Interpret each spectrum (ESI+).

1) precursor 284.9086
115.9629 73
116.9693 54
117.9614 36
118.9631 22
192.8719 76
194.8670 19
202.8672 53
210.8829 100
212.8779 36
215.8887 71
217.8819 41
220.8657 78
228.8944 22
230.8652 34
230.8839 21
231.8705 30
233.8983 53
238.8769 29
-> Likely inorganic or metal-containing ion. A better scan would help confirm this. Elutes at 748 s.

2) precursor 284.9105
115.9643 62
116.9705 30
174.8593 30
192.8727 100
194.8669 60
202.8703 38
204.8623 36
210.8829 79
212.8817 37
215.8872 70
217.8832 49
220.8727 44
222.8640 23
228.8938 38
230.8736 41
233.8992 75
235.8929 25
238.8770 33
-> Likely inorganic or metal-containing ion. Elutes at 652 s.

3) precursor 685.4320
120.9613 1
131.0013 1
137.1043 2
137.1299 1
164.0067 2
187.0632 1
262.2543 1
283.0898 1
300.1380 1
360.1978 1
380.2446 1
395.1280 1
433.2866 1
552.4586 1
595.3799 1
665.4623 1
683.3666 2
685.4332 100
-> Ion formula C42H63NaO4P+; adduct and structure open. Another ion of the same compound would help confirm this. Elutes at 691 s.

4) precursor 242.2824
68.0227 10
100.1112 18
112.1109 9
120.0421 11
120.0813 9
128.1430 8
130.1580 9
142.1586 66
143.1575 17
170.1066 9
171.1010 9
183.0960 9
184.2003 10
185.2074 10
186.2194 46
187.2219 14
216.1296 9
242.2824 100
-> [M]+ of C16H36N; best candidate, uncertain: Tetrabutylammonium, CCCC[N+](CCCC)(CCCC)CCCC. Elutes at 839 s.

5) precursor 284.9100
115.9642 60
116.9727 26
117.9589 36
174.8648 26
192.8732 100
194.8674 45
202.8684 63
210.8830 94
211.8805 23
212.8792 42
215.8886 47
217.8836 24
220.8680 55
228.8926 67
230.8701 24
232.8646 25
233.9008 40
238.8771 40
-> Likely inorganic or metal-containing ion. A better scan would help confirm this. Elutes at 683 s.

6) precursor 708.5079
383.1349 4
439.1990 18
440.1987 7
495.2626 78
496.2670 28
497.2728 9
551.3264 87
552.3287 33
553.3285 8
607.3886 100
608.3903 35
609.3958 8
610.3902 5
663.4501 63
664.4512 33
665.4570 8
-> Ranked ion formulas (unconfirmed): C40H70NO9+, score 0.17. Precursor loses C2H7N to 663.4501. Elutes at 693 s.

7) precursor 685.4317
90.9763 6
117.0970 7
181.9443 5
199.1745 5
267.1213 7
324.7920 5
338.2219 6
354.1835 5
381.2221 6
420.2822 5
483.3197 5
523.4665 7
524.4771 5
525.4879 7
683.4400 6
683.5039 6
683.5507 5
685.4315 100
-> Ion formula probably C42H63NaO4P+. Another ion of the same compound would help confirm this. Elutes at 686 s.

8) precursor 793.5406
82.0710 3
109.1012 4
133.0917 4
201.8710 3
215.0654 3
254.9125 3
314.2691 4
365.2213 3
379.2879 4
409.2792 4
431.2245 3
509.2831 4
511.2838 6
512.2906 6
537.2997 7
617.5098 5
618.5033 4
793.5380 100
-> Ion formula probably C43H78NaO11+. A better scan would help confirm this. Elutes at 671 s.
Fragment ions: m/z 109.1012 C8H13+; m/z 379.2879 C23H39O4+; m/z 409.2792 C20H41O8+; m/z 511.2838 C25H44NaO9+; m/z 537.2997 C27H46NaO9+; m/z 617.5098 C37H70NaO5+ (C6H8O6 lost); m/z 793.5380 C43H78NaO11+ precursor

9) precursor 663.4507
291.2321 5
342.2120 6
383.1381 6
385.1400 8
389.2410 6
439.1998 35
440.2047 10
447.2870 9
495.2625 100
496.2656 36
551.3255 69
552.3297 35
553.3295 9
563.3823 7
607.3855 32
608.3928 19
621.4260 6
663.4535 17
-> [M+H]+ of C42H63O4P, probably Tris(2,4-di-tert-butylphenyl)phosphate, CC(C)(C)c1ccc(OP(=O)(Oc2ccc(C(C)(C)C)cc2C(C)(C)C)Oc2ccc(C(C)(C)C)cc2C(C)(C)C)c(C(C)(C)C)c1. Elutes at 694 s.
Chance of each structure for C42H63O4P [M+H]+: Tris(2,4-di-tert-butylphenyl)phosphate, CC(C)(C)c1ccc(OP(=O)(Oc2ccc(C(C)(C)C)cc2C(C)(C)C)Oc2ccc(C(C)(C)C)cc2C(C)(C)C)c(C(C)(C)C)c1: 81%; none of these: 19%
Fragment ions: m/z 383.1381 C22H24O4P+; m/z 439.1998 C26H32O4P+; m/z 495.2625 C30H40O4P+ (C12H24 lost); m/z 551.3255 C34H48O4P+ (C8H16 lost); m/z 607.3855 C38H56O4P+ (C4H8 lost); m/z 663.4535 C42H64O4P+ precursor

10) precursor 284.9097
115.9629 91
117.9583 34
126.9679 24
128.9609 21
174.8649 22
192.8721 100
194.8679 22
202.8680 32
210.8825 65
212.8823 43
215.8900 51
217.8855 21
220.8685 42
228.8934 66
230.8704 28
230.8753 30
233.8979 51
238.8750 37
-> Likely inorganic or metal-containing ion. Elutes at 714 s.

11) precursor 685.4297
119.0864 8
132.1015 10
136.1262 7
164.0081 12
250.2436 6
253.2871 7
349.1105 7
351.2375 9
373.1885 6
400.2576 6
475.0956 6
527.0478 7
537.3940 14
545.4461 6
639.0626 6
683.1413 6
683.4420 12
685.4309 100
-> Ion formula probably C42H63NaO4P+. Another ion of the same compound would help confirm this. Elutes at 685 s.

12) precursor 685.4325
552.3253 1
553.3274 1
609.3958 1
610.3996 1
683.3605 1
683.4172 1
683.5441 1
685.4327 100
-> Ion formula probably C42H63NaO4P+. Another ion of the same compound would help confirm this. Elutes at 693 s.

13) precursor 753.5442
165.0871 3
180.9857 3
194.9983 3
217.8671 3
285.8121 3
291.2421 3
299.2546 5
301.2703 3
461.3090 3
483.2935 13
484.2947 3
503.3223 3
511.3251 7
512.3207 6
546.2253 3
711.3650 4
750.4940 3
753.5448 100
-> Not annotated. Elutes at 677 s.

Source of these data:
Source given for the study: environmental samples
Mass spectrometer: maXis
Preparation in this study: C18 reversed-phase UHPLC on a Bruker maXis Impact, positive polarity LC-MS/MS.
Setting: cave
Material: bacterial isolate
Dataset: Cave Bacteria Metabolic Profiling
